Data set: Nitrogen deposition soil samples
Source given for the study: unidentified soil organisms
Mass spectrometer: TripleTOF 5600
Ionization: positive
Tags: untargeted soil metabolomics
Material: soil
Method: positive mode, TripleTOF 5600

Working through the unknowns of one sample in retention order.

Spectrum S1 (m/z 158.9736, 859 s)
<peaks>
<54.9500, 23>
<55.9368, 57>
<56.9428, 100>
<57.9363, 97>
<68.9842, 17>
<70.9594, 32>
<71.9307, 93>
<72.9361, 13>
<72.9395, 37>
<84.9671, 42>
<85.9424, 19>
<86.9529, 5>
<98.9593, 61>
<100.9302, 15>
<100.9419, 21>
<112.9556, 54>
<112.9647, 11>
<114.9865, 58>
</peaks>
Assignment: Reads as inorganic or metal-containing ion. (p = 0.80)

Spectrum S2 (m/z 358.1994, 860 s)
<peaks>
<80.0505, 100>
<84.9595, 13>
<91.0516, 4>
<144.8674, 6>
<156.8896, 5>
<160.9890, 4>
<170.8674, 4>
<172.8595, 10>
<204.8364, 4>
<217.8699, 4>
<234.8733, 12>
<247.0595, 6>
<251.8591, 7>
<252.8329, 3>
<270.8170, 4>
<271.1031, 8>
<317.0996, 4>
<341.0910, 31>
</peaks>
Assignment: Tentative composition C21H28NO4+. This scan alone may not settle the call. (p = 0.75).
Fragment ions: 80.0505 C5H6N+

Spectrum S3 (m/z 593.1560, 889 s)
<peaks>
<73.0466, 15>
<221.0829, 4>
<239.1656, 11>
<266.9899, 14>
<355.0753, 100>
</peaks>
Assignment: Reads as siloxane background ion. This scan alone may not settle the call. (p = 0.89)
